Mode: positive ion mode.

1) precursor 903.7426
903.7398	100	C57H100NaO6+ (precursor)
81.0704	19	C6H9+
95.0859	17	C7H11+
67.0549	15	C5H7+
100.1125	9
601.5160	8
83.0861	8	C6H11+
109.1014	8	C8H13+
69.0705	7	C5H9+
623.4998	7
93.0704	6	C7H9+
604.5276	6
603.5208	6
79.0548	6	C6H7+
Result: Ion formula probably C57H100NaO6+. Confidence 0.70. Observed at 18.3 min.

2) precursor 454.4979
454.4977	100	C30H64NO+ (precursor)
366.4090	17
83.0861	15	C6H11+
71.0862	12	C5H11+
284.3312	10	C19H42N+ (loss of C11H22O)
384.4198	9	C25H54NO+ (loss of C5H10)
300.3248	9
57.0706	8	C4H9+
58.0659	8	C3H8N+
254.2837	7
282.3151	7
258.2791	6	C16H36NO+ (loss of C14H28)
55.0551	6	C4H7+
92.0231	5
Result: The ion is C30H64NO+. Confidence 0.99. Observed at 18.3 min.

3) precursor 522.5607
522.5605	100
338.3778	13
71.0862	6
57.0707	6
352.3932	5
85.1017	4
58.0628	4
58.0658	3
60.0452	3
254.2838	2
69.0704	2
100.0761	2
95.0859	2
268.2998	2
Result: By mass alone: 100.0761 C5H10NO+, 95.0859 C7H11+, 85.1017 C6H13+, 71.0862 C5H11+, 69.0704 C5H9+, 58.0658 C3H8N+. Formula: undetermined. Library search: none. Observed at 18.3 min.

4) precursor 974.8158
629.5496	100
95.0860	65	C7H11+
81.0705	65	C6H9+
91.0547	41	C7H7+
93.0703	39	C7H9+
79.0548	37	C6H7+
109.1015	28	C8H13+
121.1013	27	C9H13+
69.0706	26	C5H9+
131.0857	25	C10H11+
83.0861	24	C6H11+
119.0857	23	C9H11+
107.0858	22	C8H11+
105.0702	22	C8H9+
Result: The ion is C63H108NO6+. Likely class: Glycerolipids. Confidence 1.00. Observed at 18.4 min.

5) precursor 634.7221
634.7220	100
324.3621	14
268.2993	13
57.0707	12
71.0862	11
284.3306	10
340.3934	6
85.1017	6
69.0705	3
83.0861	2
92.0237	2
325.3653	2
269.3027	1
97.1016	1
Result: Ion formula probably C44H92N+. Observed at 18.4 min.

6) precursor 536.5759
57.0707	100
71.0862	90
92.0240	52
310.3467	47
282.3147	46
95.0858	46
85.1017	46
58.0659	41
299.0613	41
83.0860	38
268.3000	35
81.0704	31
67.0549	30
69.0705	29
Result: By mass alone: 95.0858 C7H11+, 85.1017 C6H13+, 83.0860 C6H11+, 81.0704 C6H9+, 71.0862 C5H11+, 69.0705 C5H9+, 67.0549 C5H7+. Formula: undetermined. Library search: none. Observed at 18.4 min.

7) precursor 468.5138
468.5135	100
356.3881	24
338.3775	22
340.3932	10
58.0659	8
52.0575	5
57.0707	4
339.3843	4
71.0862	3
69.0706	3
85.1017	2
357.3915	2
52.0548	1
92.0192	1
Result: C31H66NO+; most likely C31H66NO as [M]+. No structure assigned. Observed at 18.4 min.

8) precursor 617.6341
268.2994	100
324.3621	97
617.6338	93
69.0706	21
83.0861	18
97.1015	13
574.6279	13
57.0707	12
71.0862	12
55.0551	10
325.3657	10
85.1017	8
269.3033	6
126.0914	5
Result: Ion formula probably C41H81N2O+. Observed at 18.4 min.

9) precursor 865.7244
865.7237	100	C54H98NaO6+ (precursor)
95.0859	15	C7H11+
81.0704	14	C6H9+
67.0549	10	C5H7+
83.0860	9	C6H11+
69.0706	8	C5H9+
109.1014	8	C8H13+
100.1124	8
71.0862	5	C5H11+
93.0703	5	C7H9+
85.1018	5	C6H13+
123.1166	4	C9H15+
121.1014	4	C9H13+
97.1014	4	C7H13+
Result: C54H98NaO6+; most likely C54H98O6 as [M+Na]+. No structure assigned. Likely class: Glycerolipids. Confidence 0.91. Observed at 18.4 min.

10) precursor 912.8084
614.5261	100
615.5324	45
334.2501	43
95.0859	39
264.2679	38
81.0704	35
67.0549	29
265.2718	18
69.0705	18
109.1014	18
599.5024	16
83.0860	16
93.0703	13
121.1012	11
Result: By mass alone: 121.1012 C9H13+, 109.1014 C8H13+, 95.0859 C7H11+, 93.0703 C7H9+, 83.0860 C6H11+, 81.0704 C6H9+, 69.0705 C5H9+, 67.0549 C5H7+. Formula: undetermined. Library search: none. Observed at 18.4 min.

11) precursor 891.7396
891.7396	100	C56H100NaO6+ (precursor)
100.1124	22
81.0705	19	C6H9+
95.0859	16	C7H11+
67.0549	14	C5H7+
264.2679	12
83.0860	11	C6H11+
69.0706	10	C5H9+
109.1015	8	C8H13+
575.5034	7
97.1016	6	C7H13+
93.0702	6	C7H9+
135.1171	5	C10H15+
589.5186	5
Result: Ion formula probably C56H100NaO6+. Confidence 0.77. Observed at 18.4 min.

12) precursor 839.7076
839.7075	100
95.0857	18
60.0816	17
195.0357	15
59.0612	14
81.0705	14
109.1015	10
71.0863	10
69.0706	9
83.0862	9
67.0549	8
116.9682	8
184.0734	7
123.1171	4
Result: By mass alone: 123.1171 C9H15+, 109.1015 C8H13+, 95.0857 C7H11+, 83.0862 C6H11+, 81.0705 C6H9+, 69.0706 C5H9+, 67.0549 C5H7+. Formula: undetermined. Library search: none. Observed at 18.4 min.

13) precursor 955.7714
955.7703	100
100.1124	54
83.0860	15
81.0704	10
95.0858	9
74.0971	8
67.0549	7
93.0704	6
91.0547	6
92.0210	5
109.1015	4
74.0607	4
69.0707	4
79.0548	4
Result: The ion is C61H104NaO6+. Another ion of the same compound would help confirm this. Observed at 18.5 min.

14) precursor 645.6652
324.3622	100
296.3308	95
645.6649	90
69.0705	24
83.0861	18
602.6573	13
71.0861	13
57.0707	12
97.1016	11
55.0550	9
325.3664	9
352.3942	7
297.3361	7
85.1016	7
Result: By mass alone: 97.1016 C7H13+, 85.1016 C6H13+, 83.0861 C6H11+, 71.0861 C5H11+, 69.0705 C5H9+. Formula: undetermined. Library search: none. Observed at 18.5 min.

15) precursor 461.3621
85.1017	100	C6H13+
149.0232	83	C8H5O3+
71.0862	68	C5H11+
57.0707	64	C4H9+
99.1173	10	C7H15+
92.0240	9
92.0178	4
195.0362	3
150.0279	3
162.8536	2
83.0860	2
59.0611	2
366.0120	2
162.8712	2
Result: [M+H]+ of C29H48O4; a weak lead is CC(C)CCCCCCCCOC(=O)c1ccccc1C(=O)OCCCCCCCC(C)C or something close to it. Likely class: Benzene and substituted derivatives. Confidence 0.51. Observed at 18.5 min.
Candidates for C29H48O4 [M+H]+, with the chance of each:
CC(C)CCCCCCCCOC(=O)c1ccccc1C(=O)OCCCCCCCC(C)C 16%
1-O-decyl 2-O-undecyl benzene-1,2-dicarboxylate, CCCCCCCCCCCOC(=O)c1ccccc1C(=O)OCCCCCCCCCC 8%
CC(C)CCCCCCCCCCOC(=O)c1ccccc1C(=O)OCCCCCC(C)C 5%
1-O-decyl 2-O-(9-methyldecyl) benzene-1,2-dicarboxylate, CCCCCCCCCCOC(=O)c1ccccc1C(=O)OCCCCCCCCC(C)C 4%
2-O-(8-methylnonyl) 1-O-undecyl benzene-1,2-dicarboxylate, CCCCCCCCCCCOC(=O)c1ccccc1C(=O)OCCCCCCCC(C)C 3%
something else 64%

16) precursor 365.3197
365.3199	100	C27H41+ (precursor)
81.0704	40	C6H9+
157.1010	26	C12H13+
197.1324	10	C15H17+ (loss of C12H24)
211.1482	10	C16H19+ (loss of C11H22)
225.1635	9	C17H21+ (loss of C10H20)
183.1169	8	C14H15+ (loss of C13H26)
69.0706	7	C5H9+
83.0861	6	C6H11+
95.0861	6	C7H11+
171.1165	5	C13H15+ (loss of C14H26)
97.1014	5	C7H13+
71.0860	5	C5H11+
239.1787	4
Result: C27H41+; most likely C27H44O2 as [M+H-2H2O]+. No structure assigned. Likely class: Steroids and steroid derivatives. Confidence 0.83. Observed at 18.5 min.

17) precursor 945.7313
945.7283	100	C59H102KO6+ (precursor)
92.0223	14
88.0762	11
95.0861	10	C7H11+
81.0705	9	C6H9+
109.1015	7	C8H13+
601.5185	7	C39H69O4+
83.0861	6	C6H11+
67.0550	6	C5H7+
100.1124	4
195.0366	4
105.0823	4
69.0706	4	C5H9+
264.2692	3
Result: The ion is C59H102KO6+. Likely class: Glycerolipids. Another ion of the same compound would help confirm this. Confidence 0.95. Observed at 18.5 min.

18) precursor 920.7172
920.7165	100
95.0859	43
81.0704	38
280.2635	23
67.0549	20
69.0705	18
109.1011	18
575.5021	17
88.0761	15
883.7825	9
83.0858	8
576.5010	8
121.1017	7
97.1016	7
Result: By mass alone: 121.1017 C9H13+, 109.1011 C8H13+, 97.1016 C7H13+, 95.0859 C7H11+, 88.0761 C4H10NO+, 83.0858 C6H11+, 81.0704 C6H9+, 69.0705 C5H9+, 67.0549 C5H7+. Formula: undetermined. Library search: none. Observed at 18.5 min.

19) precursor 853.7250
853.7241	100	C53H98NaO6+ (precursor)
554.4677	15	C35H63NaO3+•
95.0859	15	C7H11+
81.0704	13	C6H9+
67.0549	9	C5H7+
69.0705	9	C5H9+
83.0861	9	C6H11+
71.0861	8	C5H11+
109.1013	8	C8H13+
97.1016	6	C7H13+
85.1017	5	C6H13+
555.4702	5
575.5024	5	C35H68NaO4+
571.4692	5	C35H64NaO4+
Result: Ion formula probably C53H98NaO6+. Confidence 0.88. Observed at 18.5 min.

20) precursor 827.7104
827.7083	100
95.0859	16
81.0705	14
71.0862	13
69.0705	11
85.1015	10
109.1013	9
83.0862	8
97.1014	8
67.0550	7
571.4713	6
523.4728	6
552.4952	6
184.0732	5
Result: By mass alone: 109.1013 C8H13+, 97.1014 C7H13+, 95.0859 C7H11+, 85.1015 C6H13+, 83.0862 C6H11+, 81.0705 C6H9+, 71.0862 C5H11+, 69.0705 C5H9+. Formula: undetermined. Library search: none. Observed at 18.5 min.

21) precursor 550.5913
550.5910	100	C37H76NO+ (precursor)
282.3150	13
57.0707	9	C4H9+
71.0861	8	C5H11+
296.3305	7
95.0859	7	C7H11+
58.0659	6	C3H8N+
69.0705	6	C5H9+
81.0704	6	C6H9+
83.0860	5	C6H11+
85.1016	5	C6H13+
67.0548	4	C5H7+
109.1014	4	C8H13+
97.1015	3	C7H13+
Result: The ion is C37H76NO+. Confidence 0.92. Observed at 18.6 min.

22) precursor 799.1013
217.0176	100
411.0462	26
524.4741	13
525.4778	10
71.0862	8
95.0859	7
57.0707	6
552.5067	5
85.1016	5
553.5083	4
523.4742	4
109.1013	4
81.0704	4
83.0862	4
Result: By mass alone: 95.0859 C7H11+, 71.0862 C5H11+. Formula: undetermined. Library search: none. Observed at 18.6 min.

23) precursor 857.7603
95.0859	100	C7H11+
81.0704	93	C6H9+
601.5180	92
857.7580	87	C55H101O6+ (precursor)
67.0549	70	C5H7+
109.1014	49	C8H13+
83.0860	41	C6H11+
71.0862	41	C5H11+
69.0706	39	C5H9+
97.1016	26	C7H13+
123.1170	24	C9H15+
313.2734	24	C19H37O3+
93.0703	24	C7H9+
85.1016	22	C6H13+
Result: C55H101O6+; most likely C55H100O6 as [M+H]+. No structure assigned. Confidence 0.84. Observed at 18.6 min.

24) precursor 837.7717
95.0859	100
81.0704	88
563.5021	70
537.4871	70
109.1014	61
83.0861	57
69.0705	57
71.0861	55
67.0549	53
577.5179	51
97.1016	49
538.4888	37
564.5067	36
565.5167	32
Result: Ion formula probably C52H102NO6+. Observed at 18.6 min.

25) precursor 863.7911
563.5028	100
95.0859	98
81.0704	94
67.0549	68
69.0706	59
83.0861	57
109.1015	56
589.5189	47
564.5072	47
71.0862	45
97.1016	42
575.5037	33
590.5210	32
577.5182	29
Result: Ion formula probably C54H104NO6+. What was isolated is the M+1 isotope of that ion. Confidence 0.66. Observed at 18.7 min.

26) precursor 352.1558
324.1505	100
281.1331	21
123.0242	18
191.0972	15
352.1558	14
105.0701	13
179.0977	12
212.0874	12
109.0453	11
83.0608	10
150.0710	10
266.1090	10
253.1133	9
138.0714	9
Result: By mass alone: 105.0701 C8H9+, 83.0608 C4H7N2+. Formula: undetermined. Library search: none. Observed at 18.7 min.

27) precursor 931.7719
931.7707	100	C59H104NaO6+ (precursor)
632.4855	30
633.4937	18
95.0859	14	C7H11+
81.0704	13	C6H9+
100.1125	13
634.4907	11
67.0549	11	C5H7+
83.0861	9	C6H11+
109.1014	7	C8H13+
631.5447	7
71.0862	7	C5H11+
69.0706	7	C5H9+
93.0704	7	C7H9+
Result: The ion is C59H104NaO6+. Likely class: Glycerolipids. Another ion of the same compound would help confirm this. Confidence 0.98. Observed at 18.7 min.

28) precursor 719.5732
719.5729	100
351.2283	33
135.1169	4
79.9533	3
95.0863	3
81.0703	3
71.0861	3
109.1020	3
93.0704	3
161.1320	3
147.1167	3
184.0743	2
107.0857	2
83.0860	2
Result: Ion formula probably C49H76NaO2+. Observed at 18.7 min.

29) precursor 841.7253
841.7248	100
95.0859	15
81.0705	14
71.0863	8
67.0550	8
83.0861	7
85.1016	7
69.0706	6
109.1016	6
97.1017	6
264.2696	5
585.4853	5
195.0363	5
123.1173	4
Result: By mass alone: 123.1173 C9H15+, 109.1016 C8H13+, 97.1017 C7H13+, 95.0859 C7H11+, 85.1016 C6H13+, 83.0861 C6H11+, 81.0705 C6H9+. Formula: undetermined. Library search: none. Observed at 18.7 min.

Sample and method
Organism or sample type: Homo sapiens
MS platform: Q-Exactive MS
Study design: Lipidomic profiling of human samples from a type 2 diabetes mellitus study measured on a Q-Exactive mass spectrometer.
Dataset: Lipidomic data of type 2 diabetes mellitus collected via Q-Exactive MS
